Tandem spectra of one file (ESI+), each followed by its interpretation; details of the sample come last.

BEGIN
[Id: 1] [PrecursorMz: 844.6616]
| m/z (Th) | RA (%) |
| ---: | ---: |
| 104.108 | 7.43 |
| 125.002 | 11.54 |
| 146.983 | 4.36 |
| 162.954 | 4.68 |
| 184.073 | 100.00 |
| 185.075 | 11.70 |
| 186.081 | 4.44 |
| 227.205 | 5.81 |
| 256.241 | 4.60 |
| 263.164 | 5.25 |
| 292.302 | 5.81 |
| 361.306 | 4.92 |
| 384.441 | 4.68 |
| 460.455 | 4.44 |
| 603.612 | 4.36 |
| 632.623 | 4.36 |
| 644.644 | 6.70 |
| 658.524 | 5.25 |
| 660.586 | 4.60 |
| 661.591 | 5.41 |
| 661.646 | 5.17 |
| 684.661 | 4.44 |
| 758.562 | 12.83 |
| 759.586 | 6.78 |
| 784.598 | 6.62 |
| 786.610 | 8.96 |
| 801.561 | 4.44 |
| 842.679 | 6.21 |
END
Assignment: Best ion formula, uncertain: C51H91NO6P+. RT 10.4 min.
Fragment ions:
  104.108: C5H14NO+
  263.164: C16H23O3+
  292.302: C20H38N+
  758.562: C46H79O6P+•
  759.586: C50H80O3P+ (loss of CH11NO3)
  784.598: C48H83NO5P+ (loss of C3H8O)

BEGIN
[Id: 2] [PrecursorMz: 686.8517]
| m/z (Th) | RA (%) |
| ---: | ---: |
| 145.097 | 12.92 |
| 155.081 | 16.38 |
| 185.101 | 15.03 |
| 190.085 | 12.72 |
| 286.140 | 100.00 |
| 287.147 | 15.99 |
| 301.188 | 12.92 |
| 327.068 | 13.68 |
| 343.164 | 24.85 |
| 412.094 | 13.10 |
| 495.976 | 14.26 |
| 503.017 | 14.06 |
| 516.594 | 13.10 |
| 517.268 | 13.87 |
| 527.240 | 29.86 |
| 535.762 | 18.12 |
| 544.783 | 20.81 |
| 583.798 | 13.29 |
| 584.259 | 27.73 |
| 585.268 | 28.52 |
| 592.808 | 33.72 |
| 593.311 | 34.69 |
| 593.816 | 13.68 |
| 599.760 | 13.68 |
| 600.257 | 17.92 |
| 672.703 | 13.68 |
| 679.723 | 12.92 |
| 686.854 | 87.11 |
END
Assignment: Fragments with one fitting formula: 145.097 C6H13N2O2+. RT 2.9 min.

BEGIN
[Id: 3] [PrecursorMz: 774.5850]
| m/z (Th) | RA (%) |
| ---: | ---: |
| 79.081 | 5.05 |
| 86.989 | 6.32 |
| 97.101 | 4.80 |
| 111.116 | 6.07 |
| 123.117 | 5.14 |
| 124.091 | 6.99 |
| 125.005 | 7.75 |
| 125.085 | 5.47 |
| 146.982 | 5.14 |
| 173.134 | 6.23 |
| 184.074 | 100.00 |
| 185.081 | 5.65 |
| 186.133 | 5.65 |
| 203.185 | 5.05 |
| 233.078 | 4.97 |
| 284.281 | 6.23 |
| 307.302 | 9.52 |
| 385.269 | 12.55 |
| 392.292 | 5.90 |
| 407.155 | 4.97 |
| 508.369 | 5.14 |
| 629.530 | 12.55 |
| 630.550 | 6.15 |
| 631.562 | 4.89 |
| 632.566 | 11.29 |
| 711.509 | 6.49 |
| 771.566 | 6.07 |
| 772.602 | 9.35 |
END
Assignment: Fragments with one fitting formula: 123.117 C9H15+, 111.116 C8H15+. RT 11.4 min.

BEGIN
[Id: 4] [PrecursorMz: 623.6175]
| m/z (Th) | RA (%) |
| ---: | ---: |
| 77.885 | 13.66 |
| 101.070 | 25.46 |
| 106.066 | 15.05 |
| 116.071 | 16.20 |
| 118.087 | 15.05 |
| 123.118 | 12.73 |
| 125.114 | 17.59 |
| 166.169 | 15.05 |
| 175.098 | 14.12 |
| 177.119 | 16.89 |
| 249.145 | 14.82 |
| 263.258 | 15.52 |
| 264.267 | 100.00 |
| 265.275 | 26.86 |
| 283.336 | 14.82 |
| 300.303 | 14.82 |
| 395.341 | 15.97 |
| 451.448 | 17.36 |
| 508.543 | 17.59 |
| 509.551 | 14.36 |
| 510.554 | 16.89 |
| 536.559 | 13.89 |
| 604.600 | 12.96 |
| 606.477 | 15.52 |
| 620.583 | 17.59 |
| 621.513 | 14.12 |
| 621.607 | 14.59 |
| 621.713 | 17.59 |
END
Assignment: Best ion formula, uncertain: C40H80NO3+. What was isolated is the M+1 isotope of that ion. RT 12.7 min.

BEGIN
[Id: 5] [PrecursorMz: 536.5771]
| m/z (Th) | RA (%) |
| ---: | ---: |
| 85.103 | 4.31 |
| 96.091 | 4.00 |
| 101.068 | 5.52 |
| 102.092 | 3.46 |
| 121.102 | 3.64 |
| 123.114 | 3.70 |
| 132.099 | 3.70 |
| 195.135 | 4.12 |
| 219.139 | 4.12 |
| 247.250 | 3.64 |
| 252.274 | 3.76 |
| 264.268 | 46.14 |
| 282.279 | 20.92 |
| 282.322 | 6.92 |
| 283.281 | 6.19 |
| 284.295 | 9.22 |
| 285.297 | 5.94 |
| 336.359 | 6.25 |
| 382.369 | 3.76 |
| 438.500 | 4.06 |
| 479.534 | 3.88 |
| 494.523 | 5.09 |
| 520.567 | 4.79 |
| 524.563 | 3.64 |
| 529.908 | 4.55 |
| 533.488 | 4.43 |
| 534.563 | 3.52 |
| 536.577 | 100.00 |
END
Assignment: Best ion formula, uncertain: C36H74NO+. RT 12.7 min.
Fragment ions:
  102.092: C5H12NO+
  121.102: C9H13+
  264.268: C18H34N+
  282.279: C18H36NO+
  284.295: C18H38NO+
  536.577: precursor

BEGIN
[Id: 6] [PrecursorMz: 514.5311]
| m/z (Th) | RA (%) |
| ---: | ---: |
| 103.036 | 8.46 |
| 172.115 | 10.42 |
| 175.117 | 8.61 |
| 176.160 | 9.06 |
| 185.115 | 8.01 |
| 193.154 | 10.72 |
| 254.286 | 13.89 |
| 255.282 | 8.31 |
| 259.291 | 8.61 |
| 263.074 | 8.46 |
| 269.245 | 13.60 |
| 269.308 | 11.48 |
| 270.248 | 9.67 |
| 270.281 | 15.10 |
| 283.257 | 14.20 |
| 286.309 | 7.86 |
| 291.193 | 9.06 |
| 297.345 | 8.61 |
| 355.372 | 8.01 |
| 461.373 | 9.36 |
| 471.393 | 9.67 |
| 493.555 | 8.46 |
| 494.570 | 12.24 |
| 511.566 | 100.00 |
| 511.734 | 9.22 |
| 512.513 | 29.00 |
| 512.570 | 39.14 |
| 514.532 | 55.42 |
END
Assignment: Not annotated. RT 12.9 min.

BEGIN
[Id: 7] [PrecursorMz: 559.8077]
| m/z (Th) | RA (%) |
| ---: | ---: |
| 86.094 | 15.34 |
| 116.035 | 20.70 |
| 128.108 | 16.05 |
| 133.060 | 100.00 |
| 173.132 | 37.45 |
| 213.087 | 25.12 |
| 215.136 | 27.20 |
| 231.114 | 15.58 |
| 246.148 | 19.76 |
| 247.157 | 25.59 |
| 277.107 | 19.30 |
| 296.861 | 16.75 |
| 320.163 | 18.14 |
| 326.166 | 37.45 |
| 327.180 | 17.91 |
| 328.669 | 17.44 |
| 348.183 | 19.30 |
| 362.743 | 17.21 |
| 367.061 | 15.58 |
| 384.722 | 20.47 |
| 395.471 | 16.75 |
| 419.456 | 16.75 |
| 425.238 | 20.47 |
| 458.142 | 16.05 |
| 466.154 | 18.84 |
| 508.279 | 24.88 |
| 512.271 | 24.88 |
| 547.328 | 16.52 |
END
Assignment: Fragments with one fitting formula: 173.132 C13H17+, 128.108 C7H14NO+, 116.035 C4H6NO3+. RT 4.4 min.

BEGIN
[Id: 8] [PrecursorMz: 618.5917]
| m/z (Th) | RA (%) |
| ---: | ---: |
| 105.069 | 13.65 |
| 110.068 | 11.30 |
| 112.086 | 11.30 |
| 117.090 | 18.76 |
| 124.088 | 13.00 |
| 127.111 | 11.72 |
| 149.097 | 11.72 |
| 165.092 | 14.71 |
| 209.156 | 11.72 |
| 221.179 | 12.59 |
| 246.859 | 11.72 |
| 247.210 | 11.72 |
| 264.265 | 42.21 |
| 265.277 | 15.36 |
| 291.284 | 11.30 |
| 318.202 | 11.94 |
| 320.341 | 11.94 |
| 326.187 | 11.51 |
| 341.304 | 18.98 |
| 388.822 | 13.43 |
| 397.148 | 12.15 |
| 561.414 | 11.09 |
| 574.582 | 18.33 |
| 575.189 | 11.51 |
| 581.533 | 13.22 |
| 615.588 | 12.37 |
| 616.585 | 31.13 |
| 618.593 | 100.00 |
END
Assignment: Fragments with one fitting formula: 165.092 C10H13O2+, 149.097 C10H13O+. RT 13.0 min.

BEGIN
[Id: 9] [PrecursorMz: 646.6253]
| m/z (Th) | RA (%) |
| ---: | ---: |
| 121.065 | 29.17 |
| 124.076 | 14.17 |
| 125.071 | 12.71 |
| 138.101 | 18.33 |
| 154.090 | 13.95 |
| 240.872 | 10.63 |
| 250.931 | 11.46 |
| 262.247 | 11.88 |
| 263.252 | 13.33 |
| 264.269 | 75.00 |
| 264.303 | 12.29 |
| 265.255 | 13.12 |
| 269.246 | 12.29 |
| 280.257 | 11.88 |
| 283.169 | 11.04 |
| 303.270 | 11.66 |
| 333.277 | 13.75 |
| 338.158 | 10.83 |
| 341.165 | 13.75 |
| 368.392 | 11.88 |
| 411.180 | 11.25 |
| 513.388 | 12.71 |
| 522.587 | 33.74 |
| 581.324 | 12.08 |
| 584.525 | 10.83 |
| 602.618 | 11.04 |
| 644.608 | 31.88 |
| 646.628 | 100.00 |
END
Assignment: Fragments with one fitting formula: 125.071 C6H9N2O+, 124.076 C7H10NO+. Ranked ion formulas (unconfirmed): C41H80N3O2+ 0.40. RT 12.6 min.

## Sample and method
Species named by the depositors: Homo sapiens
Instrument: maXis
Material: fermented food
Food sample: FF5
Data set: CF Sputum vs. Food
